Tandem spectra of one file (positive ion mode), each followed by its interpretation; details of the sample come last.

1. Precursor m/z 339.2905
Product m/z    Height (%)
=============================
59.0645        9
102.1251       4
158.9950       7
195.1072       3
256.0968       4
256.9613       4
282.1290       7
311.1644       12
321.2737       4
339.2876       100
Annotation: Tentative composition C21H39O3+. A better scan would help confirm this. Observed at 108 s.

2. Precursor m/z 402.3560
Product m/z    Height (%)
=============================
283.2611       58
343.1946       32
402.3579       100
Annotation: Tentative composition C23H48NO4+. A better scan would help confirm this. Observed at 108 s.

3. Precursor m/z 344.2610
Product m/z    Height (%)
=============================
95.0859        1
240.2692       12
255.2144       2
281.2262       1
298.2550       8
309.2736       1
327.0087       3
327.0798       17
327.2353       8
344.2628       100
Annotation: Ion C19H38NO2S+, likely [M+H]+ of C19H37NO2S; structure open. (p = 0.85). Observed at 111 s.
Fragment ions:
- 95.0859 C7H11+
- 240.2692 C16H34N+
- 255.2144 C16H31S+ (C3H7NO2 lost)
- 298.2550 C18H36NS+ (CH2O2 lost)
- 327.2353 C19H35O2S+ (NH3 lost)
- 344.2628 C19H38NO2S+ (precursor)
Chance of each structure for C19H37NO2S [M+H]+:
- CCCCCCCCCCCCCCCC1NC(C(=O)O)CS1 (in silico): 20%
- none of these: 80%

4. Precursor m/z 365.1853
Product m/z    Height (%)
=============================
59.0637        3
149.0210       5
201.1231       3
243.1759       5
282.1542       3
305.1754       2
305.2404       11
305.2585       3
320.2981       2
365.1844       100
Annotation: Tentative composition C22H25N2O3+. Observed at 111 s.

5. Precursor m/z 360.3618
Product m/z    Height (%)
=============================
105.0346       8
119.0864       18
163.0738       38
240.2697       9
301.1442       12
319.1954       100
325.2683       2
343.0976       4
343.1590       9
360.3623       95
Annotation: Tentative composition C25H46N+. Some main peaks are unassigned, so the spectrum may be mixed. Observed at 113 s.

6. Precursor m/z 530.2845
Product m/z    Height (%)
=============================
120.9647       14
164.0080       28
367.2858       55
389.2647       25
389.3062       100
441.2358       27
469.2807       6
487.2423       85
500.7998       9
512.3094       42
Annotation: Ion C24H46NNaO8P+, likely [M+Na]+ of C24H46NO8P; structure open. Class: Glycerophospholipids. (p = 0.80). Observed at 116 s.
Fragment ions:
- 164.0080 C2H8NNaO4P+
- 367.2858 C22H39O4+
- 389.2647 C22H38NaO4+
- 441.2358 C21H39NaO6P+ (C3H7NO2 lost)
- 487.2423 C22H41NaO8P+ (C2H5N lost)

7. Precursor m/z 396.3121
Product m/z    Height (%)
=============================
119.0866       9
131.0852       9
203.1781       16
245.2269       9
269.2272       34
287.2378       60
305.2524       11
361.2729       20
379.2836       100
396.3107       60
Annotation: A weak lead: MG 20:4, C23H38O4, [M+NH4]+. (p = 0.65). Observed at 128 s.
Fragment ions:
- 119.0866 C9H11+
- 131.0852 C10H11+
- 245.2269 C18H29+
- 269.2272 C20H29+
- 287.2378 C20H31O+
- 361.2729 C23H37O3+ (H2O + NH3 lost)
- 379.2836 C23H39O4+ (NH3 lost)
- 396.3107 C23H42NO4+ (precursor)

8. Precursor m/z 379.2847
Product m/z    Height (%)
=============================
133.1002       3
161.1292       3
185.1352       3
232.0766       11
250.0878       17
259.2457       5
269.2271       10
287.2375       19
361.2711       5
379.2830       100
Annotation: Ion formula C23H39O4+; adduct and structure open. A better scan would help confirm this. Observed at 131 s.

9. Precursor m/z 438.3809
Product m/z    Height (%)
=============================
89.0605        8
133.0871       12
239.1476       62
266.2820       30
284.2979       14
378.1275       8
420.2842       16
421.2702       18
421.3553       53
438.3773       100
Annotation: Tentative composition C23H52NO6+. A better scan would help confirm this. Observed at 131 s.

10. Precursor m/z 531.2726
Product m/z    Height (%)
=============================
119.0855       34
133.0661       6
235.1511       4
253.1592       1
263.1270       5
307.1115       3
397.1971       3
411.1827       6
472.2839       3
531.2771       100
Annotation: Tentative composition C33H39O6+. Another ion of the same compound would help confirm this. (p = 0.80). Observed at 131 s.
Fragment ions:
- 119.0855 C9H11+
- 253.1592 C18H21O+
- 263.1270 C15H19O4+
- 397.1971 C31H25+
- 411.1827 C24H27O6+
- 531.2771 C33H39O6+ (precursor)

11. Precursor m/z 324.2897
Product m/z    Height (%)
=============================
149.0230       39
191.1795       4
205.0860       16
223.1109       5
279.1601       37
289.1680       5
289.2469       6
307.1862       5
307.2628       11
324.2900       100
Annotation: Tentative composition C20H38NO2+. The call may need more than this one scan. Observed at 133 s.

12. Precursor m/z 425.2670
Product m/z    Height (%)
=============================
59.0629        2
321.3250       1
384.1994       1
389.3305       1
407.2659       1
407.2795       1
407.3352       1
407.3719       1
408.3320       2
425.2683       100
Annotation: Tentative composition C25H38NaO4+. Another ion of the same compound would help confirm this. Observed at 134 s.

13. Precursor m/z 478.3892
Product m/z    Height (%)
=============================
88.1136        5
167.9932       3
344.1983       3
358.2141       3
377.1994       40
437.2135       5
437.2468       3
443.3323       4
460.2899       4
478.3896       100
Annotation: Tentative composition C29H52NO4+. A better scan would help confirm this. Observed at 135 s.

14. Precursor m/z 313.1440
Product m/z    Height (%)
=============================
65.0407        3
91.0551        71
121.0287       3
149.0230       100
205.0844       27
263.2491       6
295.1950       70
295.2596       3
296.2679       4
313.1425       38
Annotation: [M+H]+ of C19H20O4; a weak lead is Benzyl butyl phthalate, CCCCOC(=O)c1ccccc1C(=O)OCc1ccccc1 or something close to it. A better scan would help confirm this. (p = 0.68). Observed at 136 s.
Fragment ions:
- 91.0551 C7H7+
- 149.0230 C8H5O3+
- 313.1425 C19H21O4+ (precursor)
Chance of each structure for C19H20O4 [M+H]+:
- Benzyl butyl phthalate, CCCCOC(=O)c1ccccc1C(=O)OCc1ccccc1: 68%
- none of these: 32%

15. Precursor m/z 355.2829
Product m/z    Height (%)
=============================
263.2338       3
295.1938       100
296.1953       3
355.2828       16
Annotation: Tentative composition C21H39O4+. A better scan would help confirm this. Some main peaks are unassigned, so the spectrum may be mixed. Observed at 136 s.

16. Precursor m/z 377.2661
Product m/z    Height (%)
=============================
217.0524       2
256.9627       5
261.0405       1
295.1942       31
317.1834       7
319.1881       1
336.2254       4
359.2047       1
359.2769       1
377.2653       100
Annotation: Tentative composition C21H38NaO4+. Another ion of the same compound would help confirm this. Observed at 137 s.

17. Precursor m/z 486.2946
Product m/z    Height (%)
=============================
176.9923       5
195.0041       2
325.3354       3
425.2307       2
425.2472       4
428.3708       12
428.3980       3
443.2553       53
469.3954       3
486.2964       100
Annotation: Likely the lipid LPE O-18:2 (C23H46NO6P, [M+Na]+). A better scan would help confirm this. (p = 0.84). Observed at 137 s.
Fragment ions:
- 176.9923 C3H7NaO5P+
- 443.2553 C21H41NaO6P+ (C2H5N lost)
- 486.2964 C23H46NNaO6P+ (precursor)

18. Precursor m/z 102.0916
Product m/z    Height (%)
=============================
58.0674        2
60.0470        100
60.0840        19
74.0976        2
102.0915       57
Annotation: Tentative composition C5H12NO+. Observed at 138 s.

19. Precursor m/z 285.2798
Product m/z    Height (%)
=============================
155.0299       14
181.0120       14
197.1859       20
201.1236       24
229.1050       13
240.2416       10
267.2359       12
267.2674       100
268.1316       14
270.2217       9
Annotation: Ion formula C18H37O2+; adduct and structure open. A better scan would help confirm this. Observed at 141 s.

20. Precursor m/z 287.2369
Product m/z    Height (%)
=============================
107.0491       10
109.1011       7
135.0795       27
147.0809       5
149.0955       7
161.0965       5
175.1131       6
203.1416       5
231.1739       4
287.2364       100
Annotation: Ion C20H31O+, likely [M+H]+ of C20H30O; structure open. (p = 0.87). Observed at 142 s.
Fragment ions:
- 107.0491 C7H7O+
- 109.1011 C8H13+
- 135.0795 C9H11O+
- 147.0809 C10H11O+
- 149.0955 C10H13O+
- 161.0965 C11H13O+
- 231.1739 C16H23O+ (C4H8 lost)
- 287.2364 C20H31O+ (precursor)

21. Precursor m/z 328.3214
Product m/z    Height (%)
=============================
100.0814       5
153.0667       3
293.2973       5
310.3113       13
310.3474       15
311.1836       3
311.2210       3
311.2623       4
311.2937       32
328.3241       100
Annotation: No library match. No confident formula. Precursor loses H2O to 310.3113. Observed at 143 s.

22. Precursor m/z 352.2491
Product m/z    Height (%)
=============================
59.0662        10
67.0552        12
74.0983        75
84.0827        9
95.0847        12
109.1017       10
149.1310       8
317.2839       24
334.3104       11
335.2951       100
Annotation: Ion formula C20H34NO4+; adduct and structure open. A better scan would help confirm this. Observed at 144 s.

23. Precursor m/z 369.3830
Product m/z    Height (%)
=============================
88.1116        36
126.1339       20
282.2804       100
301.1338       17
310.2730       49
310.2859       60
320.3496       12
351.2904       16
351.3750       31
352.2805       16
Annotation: Tentative composition C23H49N2O+. Observed at 144 s.

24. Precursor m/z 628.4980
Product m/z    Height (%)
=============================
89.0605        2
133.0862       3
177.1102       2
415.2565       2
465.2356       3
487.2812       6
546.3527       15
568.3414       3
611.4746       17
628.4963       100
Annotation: [M+NH4]+ of C32H66O10; a weak lead is CCCCCCCCCCCCCCOCCOCCOCCOCCOCCOCCOCCOCCOCCO or something close to it. Observed at 145 s.

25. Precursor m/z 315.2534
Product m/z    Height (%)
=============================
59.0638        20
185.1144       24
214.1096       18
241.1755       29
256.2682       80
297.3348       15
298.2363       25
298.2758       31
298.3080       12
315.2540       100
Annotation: Ion formula C18H35O4+; adduct and structure open. A better scan would help confirm this. Observed at 146 s.

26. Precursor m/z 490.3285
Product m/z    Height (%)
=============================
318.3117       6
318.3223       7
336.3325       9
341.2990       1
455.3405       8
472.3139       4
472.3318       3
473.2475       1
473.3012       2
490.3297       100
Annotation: Tentative composition C25H49NO6P+. A better scan would help confirm this. Observed at 146 s.

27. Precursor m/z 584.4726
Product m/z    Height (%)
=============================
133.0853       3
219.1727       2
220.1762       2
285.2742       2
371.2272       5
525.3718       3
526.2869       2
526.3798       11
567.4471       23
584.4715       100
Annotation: [M+NH4]+ of C30H62O9; a weak lead is CCCCCCCCCCCCCCOCCOCCOCCOCCOCCOCCOCCOCCO or something close to it. Class: Organooxygen compounds. (p = 0.61). Observed at 147 s.
Fragment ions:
- 133.0853 C6H13O3+
- 371.2272 C16H35O9+
- 567.4471 C30H63O9+ (NH3 lost)
- 584.4715 C30H66NO9+ (precursor)
Chance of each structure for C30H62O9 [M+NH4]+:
- CCCCCCCCCCCCCCOCCOCCOCCOCCOCCOCCOCCOCCO: 61%
- none of these: 39%

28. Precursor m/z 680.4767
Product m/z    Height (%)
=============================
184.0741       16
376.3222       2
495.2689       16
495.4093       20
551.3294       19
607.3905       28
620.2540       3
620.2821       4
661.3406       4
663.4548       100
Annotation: Likely Tris(2,4-di-tert-butylphenyl)phosphate, CC(C)(C)c1ccc(OP(=O)(Oc2ccc(C(C)(C)C)cc2C(C)(C)C)Oc2ccc(C(C)(C)C)cc2C(C)(C)C)c(C(C)(C)C)c1 or a close isomer (C42H63O4P, [M+NH4]+). (p = 0.75). Observed at 148 s.
Fragment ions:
- 184.0741 C5H15NO4P+
- 495.2689 C30H40O4P+
- 551.3294 C34H48O4P+
- 607.3905 C38H56O4P+ (C4H11N lost)
- 663.4548 C42H64O4P+ (NH3 lost)
Chance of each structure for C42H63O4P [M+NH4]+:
- Tris(2,4-di-tert-butylphenyl)phosphate, CC(C)(C)c1ccc(OP(=O)(Oc2ccc(C(C)(C)C)cc2C(C)(C)C)Oc2ccc(C(C)(C)C)cc2C(C)(C)C)c(C(C)(C)C)c1: 35%
- tris(3,5-ditert-butylphenyl) phosphate, CC(C)(C)c1cc(OP(=O)(Oc2cc(C(C)(C)C)cc(C(C)(C)C)c2)Oc2cc(C(C)(C)C)cc(C(C)(C)C)c2)cc(C(C)(C)C)c1: 4%
- none of these: 61%

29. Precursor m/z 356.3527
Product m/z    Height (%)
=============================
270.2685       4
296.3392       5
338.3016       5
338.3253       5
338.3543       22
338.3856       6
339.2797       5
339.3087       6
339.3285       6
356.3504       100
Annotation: Tentative composition C22H46NO2+. Observed at 151 s.

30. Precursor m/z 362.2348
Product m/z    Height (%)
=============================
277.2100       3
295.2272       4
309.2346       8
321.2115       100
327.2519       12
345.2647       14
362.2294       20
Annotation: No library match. Ranked ion formulas (unconfirmed): C18H36NO4S+ (score 0.08, explains 35%). Observed at 151 s.

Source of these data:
Sample origin: Mus musculus
Material: dorsal root ganglia
Treatment: high-fat diet
Time: 24 weeks of age
Strain: C57BL/6
Study: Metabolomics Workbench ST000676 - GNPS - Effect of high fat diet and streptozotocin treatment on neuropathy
